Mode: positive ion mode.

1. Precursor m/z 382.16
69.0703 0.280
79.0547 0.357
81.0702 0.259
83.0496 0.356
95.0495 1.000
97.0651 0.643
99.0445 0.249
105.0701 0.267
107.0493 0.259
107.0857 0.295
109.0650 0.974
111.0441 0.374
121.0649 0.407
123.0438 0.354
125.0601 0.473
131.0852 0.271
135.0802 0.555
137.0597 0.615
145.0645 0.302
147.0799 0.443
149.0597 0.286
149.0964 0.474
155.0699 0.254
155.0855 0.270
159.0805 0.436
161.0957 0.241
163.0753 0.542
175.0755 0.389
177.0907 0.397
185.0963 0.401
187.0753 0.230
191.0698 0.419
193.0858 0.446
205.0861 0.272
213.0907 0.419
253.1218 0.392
Small ions: 155.0855 C12H11+, 149.0964 C10H13O+, 131.0852 C10H11+, 125.0601 C7H9O2+, 121.0649 C8H9O+, 111.0441 C6H7O2+, 109.0650 C7H9O+, 107.0857 C8H11+, 107.0493 C7H7O+, 105.0701 C8H9+, 99.0445 C5H7O2+, 97.0651 C6H9O+, 95.0495 C6H7O+, 83.0496 C5H7O+, 81.0702 C6H9+, 79.0547 C6H7+, 69.0703 C5H9+. Observed at 2.1 min.

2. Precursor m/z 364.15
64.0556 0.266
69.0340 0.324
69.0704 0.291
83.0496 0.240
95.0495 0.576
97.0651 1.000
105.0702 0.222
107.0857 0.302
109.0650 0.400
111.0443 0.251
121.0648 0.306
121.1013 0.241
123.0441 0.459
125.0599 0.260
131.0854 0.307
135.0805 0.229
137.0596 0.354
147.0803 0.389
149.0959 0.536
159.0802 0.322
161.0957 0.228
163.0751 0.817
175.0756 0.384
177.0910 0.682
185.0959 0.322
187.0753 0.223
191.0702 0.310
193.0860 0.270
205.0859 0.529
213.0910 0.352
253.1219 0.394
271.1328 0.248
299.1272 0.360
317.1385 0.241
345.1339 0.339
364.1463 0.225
Small ions: 135.0805 C9H11O+, 131.0854 C10H11+, 125.0599 C7H9O2+, 123.0441 C7H7O2+, 121.1013 C9H13+, 121.0648 C8H9O+, 111.0443 C6H7O2+, 109.0650 C7H9O+, 107.0857 C8H11+, 105.0702 C8H9+, 97.0651 C6H9O+, 95.0495 C6H7O+, 83.0496 C5H7O+, 69.0704 C5H9+, 69.0340 C4H5O+. Observed at 2.1 min.

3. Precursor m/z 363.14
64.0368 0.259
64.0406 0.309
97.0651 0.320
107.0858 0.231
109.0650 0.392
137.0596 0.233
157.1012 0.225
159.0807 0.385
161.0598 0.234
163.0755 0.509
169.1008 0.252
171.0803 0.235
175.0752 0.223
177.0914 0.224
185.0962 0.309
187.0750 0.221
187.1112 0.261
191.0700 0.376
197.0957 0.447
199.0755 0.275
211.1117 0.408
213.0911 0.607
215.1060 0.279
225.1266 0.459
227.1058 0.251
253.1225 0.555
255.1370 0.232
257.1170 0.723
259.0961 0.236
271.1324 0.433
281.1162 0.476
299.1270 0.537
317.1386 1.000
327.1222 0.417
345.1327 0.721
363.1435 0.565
Small ions: 169.1008 C13H13+, 157.1012 C12H13+, 109.0650 C7H9O+, 107.0858 C8H11+, 97.0651 C6H9O+. Observed at 2.0 min.

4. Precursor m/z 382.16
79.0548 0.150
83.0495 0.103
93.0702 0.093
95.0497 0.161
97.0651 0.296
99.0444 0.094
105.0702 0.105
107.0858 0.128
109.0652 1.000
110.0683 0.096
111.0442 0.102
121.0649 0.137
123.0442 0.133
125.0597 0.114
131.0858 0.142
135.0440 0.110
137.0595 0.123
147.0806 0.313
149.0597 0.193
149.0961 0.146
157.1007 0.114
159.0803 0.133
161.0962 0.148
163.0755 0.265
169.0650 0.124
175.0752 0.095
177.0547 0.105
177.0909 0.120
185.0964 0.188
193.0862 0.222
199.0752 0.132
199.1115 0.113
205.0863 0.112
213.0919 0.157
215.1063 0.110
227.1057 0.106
Small ions: 157.1007 C12H13+, 149.0961 C10H13O+, 131.0858 C10H11+, 125.0597 C7H9O2+, 123.0442 C7H7O2+, 121.0649 C8H9O+, 111.0442 C6H7O2+, 109.0652 C7H9O+, 107.0858 C8H11+, 105.0702 C8H9+, 99.0444 C5H7O2+, 97.0651 C6H9O+, 95.0497 C6H7O+, 93.0702 C7H9+, 83.0495 C5H7O+, 79.0548 C6H7+. Observed at 2.1 min.

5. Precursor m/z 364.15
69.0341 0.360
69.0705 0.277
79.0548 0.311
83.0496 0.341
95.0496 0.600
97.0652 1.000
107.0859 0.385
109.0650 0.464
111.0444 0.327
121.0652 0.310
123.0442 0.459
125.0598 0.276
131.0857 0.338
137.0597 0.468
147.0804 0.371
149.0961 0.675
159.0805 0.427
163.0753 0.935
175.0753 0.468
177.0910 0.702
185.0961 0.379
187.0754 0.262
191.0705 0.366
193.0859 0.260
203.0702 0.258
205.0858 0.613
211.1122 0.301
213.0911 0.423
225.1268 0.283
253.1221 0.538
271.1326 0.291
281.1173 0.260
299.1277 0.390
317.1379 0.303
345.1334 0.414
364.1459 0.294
Small ions: 149.0961 C10H13O+, 131.0857 C10H11+, 125.0598 C7H9O2+, 123.0442 C7H7O2+, 121.0652 C8H9O+, 111.0444 C6H7O2+, 109.0650 C7H9O+, 107.0859 C8H11+, 97.0652 C6H9O+, 95.0496 C6H7O+, 83.0496 C5H7O+, 79.0548 C6H7+, 69.0705 C5H9+, 69.0341 C4H5O+. Observed at 2.2 min.

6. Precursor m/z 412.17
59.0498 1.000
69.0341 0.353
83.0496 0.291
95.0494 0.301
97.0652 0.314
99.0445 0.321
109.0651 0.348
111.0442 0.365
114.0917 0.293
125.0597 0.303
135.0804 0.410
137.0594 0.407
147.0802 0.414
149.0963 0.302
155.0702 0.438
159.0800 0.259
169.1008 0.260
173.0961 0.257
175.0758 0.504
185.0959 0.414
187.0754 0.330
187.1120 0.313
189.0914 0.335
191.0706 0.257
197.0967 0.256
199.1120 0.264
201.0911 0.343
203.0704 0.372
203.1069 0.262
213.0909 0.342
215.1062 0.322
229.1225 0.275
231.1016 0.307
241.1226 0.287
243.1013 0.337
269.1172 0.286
Small ions: 169.1008 C13H13+, 149.0963 C10H13O+, 135.0804 C9H11O+, 125.0597 C7H9O2+, 114.0917 C6H12NO+, 111.0442 C6H7O2+, 109.0651 C7H9O+, 99.0445 C5H7O2+, 97.0652 C6H9O+, 95.0494 C6H7O+, 83.0496 C5H7O+, 69.0341 C4H5O+, 59.0498 C3H7O+. Observed at 2.0 min.

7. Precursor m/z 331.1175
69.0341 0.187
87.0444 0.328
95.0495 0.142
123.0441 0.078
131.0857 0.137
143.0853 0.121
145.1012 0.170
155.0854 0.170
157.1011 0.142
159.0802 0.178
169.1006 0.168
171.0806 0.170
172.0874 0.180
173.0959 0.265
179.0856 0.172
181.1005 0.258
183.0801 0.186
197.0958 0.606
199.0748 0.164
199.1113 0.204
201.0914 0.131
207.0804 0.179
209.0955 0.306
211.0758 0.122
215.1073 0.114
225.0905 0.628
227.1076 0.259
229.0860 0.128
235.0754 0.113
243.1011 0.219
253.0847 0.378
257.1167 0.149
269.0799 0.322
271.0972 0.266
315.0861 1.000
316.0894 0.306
Small ions: 169.1006 C13H13+, 157.1011 C12H13+, 155.0854 C12H11+, 145.1012 C11H13+, 143.0853 C11H11+, 131.0857 C10H11+, 123.0441 C7H7O2+, 95.0495 C6H7O+, 87.0444 C4H7O2+, 69.0341 C4H5O+. Observed at 2.0 min.

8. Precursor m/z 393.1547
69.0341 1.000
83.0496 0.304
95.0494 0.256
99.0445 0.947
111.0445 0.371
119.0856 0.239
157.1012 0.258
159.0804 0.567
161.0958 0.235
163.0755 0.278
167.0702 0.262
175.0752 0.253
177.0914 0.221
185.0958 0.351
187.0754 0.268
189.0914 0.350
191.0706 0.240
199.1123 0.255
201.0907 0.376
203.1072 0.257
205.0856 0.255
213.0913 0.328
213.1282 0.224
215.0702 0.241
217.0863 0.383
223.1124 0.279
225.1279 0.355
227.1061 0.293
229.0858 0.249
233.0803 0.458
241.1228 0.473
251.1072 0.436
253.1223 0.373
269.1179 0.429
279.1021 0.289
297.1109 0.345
Small ions: 157.1012 C12H13+, 119.0856 C9H11+, 111.0445 C6H7O2+, 99.0445 C5H7O2+, 95.0494 C6H7O+, 83.0496 C5H7O+, 69.0341 C4H5O+. Observed at 1.9 min.

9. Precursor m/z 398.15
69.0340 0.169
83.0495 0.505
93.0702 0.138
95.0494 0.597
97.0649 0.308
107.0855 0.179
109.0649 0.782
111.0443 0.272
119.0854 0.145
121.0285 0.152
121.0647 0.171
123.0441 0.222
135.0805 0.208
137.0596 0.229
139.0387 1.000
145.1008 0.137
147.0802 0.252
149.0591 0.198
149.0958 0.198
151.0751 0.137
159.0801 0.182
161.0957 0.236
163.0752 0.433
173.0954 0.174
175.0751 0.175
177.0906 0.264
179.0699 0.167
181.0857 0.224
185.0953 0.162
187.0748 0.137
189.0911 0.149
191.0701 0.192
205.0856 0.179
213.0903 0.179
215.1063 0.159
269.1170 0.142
Small ions: 145.1008 C11H13+, 135.0805 C9H11O+, 123.0441 C7H7O2+, 119.0854 C9H11+, 111.0443 C6H7O2+, 109.0649 C7H9O+, 107.0855 C8H11+, 97.0649 C6H9O+, 95.0494 C6H7O+, 93.0702 C7H9+, 83.0495 C5H7O+, 69.0340 C4H5O+. Observed at 1.9 min.

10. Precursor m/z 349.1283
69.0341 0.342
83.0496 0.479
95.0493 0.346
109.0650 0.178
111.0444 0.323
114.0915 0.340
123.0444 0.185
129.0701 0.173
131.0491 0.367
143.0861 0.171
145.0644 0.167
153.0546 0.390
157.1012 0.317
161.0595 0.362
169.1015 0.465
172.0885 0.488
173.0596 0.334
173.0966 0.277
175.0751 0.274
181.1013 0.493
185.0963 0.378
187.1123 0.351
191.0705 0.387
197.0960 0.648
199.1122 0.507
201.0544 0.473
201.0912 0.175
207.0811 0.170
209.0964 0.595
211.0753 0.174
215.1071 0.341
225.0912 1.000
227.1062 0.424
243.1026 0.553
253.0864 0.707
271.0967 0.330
Small ions: 169.1015 C13H13+, 157.1012 C12H13+, 143.0861 C11H11+, 129.0701 C10H9+, 123.0444 C7H7O2+, 114.0915 C6H12NO+, 111.0444 C6H7O2+, 109.0650 C7H9O+, 95.0493 C6H7O+, 83.0496 C5H7O+, 69.0341 C4H5O+. Observed at 2.0 min.

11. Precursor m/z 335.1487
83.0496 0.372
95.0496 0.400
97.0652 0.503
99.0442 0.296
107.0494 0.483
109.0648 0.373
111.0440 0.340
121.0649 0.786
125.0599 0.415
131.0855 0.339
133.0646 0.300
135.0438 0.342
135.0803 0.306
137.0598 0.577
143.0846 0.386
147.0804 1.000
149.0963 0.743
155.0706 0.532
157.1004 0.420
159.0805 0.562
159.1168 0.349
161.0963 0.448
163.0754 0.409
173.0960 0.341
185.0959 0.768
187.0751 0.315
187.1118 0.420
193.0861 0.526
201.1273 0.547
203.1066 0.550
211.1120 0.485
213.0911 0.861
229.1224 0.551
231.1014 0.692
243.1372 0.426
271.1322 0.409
Small ions: 159.1168 C12H15+, 155.0706 C8H11O3+, 149.0963 C10H13O+, 131.0855 C10H11+, 125.0599 C7H9O2+, 121.0649 C8H9O+, 111.0440 C6H7O2+, 109.0648 C7H9O+, 107.0494 C7H7O+, 99.0442 C5H7O2+, 97.0652 C6H9O+, 95.0496 C6H7O+, 83.0496 C5H7O+. Observed at 2.2 min.

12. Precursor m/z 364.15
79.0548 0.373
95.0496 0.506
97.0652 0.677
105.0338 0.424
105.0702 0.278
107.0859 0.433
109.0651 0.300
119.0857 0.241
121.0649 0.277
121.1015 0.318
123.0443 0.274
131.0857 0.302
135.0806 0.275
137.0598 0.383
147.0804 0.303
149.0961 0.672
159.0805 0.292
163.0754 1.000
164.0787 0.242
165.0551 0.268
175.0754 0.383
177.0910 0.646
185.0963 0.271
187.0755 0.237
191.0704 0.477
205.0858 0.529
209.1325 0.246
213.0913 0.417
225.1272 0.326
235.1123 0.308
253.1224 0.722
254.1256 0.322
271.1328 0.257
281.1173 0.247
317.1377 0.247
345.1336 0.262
Small ions: 149.0961 C10H13O+, 135.0806 C9H11O+, 131.0857 C10H11+, 123.0443 C7H7O2+, 121.1015 C9H13+, 121.0649 C8H9O+, 119.0857 C9H11+, 109.0651 C7H9O+, 107.0859 C8H11+, 105.0702 C8H9+, 97.0652 C6H9O+, 95.0496 C6H7O+, 79.0548 C6H7+. Observed at 2.0 min.

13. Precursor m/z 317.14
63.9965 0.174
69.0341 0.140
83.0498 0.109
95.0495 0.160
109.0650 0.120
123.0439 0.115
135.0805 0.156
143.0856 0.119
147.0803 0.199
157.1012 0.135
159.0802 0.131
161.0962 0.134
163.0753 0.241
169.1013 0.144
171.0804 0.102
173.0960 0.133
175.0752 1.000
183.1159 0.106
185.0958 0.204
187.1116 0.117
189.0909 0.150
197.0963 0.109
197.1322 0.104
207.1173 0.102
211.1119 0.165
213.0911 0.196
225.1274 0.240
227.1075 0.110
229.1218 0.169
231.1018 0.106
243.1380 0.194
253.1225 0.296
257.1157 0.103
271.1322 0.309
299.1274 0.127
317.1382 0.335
Probably not a sample metabolite as such: calcium adduct ion, CaC15H26O3Na+. (p = 0.61). Observed at 2.1 min.

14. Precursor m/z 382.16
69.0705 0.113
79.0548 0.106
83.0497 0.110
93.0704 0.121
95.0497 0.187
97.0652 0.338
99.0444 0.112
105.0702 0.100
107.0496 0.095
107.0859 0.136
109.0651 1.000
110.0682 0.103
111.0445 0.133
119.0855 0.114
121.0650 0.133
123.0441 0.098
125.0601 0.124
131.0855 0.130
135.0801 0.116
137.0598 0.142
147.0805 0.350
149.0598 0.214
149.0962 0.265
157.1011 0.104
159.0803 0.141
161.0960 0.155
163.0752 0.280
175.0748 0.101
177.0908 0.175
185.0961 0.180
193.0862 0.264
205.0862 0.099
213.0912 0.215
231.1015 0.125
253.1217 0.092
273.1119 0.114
Small ions: 157.1011 C12H13+, 149.0962 C10H13O+, 131.0855 C10H11+, 125.0601 C7H9O2+, 123.0441 C7H7O2+, 121.0650 C8H9O+, 119.0855 C9H11+, 111.0445 C6H7O2+, 109.0651 C7H9O+, 107.0859 C8H11+, 107.0496 C7H7O+, 105.0702 C8H9+, 99.0444 C5H7O2+, 97.0652 C6H9O+, 95.0497 C6H7O+, 93.0704 C7H9+, 83.0497 C5H7O+, 79.0548 C6H7+, 69.0705 C5H9+. Observed at 2.0 min.

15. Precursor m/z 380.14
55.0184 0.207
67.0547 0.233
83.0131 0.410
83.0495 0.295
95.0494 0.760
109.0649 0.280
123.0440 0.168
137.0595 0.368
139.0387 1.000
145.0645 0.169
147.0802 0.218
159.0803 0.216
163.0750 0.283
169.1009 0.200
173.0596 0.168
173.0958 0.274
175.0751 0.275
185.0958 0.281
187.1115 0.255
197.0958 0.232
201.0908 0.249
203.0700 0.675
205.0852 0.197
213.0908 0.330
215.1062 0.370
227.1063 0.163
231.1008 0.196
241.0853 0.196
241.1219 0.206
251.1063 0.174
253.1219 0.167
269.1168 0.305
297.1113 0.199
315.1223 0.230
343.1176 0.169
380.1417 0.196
Small ions: 169.1009 C13H13+, 123.0440 C7H7O2+, 109.0649 C7H9O+, 95.0494 C6H7O+, 83.0495 C5H7O+, 83.0131 C4H3O2+, 67.0547 C5H7+, 55.0184 C3H3O+. Observed at 1.9 min.

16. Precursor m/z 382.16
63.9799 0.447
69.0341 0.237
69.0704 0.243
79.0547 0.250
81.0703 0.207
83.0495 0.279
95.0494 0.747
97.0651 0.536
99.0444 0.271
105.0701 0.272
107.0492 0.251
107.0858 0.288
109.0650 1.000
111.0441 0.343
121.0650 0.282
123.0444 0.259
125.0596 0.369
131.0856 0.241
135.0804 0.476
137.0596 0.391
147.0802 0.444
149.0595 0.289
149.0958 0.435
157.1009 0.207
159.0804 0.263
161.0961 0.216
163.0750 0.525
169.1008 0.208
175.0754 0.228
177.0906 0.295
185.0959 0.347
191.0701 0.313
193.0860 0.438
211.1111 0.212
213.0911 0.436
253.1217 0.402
Small ions: 169.1008 C13H13+, 157.1009 C12H13+, 135.0804 C9H11O+, 131.0856 C10H11+, 123.0444 C7H7O2+, 121.0650 C8H9O+, 111.0441 C6H7O2+, 109.0650 C7H9O+, 107.0858 C8H11+, 107.0492 C7H7O+, 105.0701 C8H9+, 99.0444 C5H7O2+, 97.0651 C6H9O+, 95.0494 C6H7O+, 83.0495 C5H7O+, 81.0703 C6H9+, 79.0547 C6H7+, 69.0704 C5H9+, 69.0341 C4H5O+. Observed at 2.2 min.

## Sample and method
Source: Euphorbiaceae
Instrument: Q-Exactive Plus
Preparation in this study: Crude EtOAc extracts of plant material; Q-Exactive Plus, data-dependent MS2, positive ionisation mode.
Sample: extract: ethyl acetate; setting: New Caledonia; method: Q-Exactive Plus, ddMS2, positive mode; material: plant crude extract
Data set: New Caledonian Euphorbiaceae part1
Tags: euphorbiaceae, new-caledonia
MassIVE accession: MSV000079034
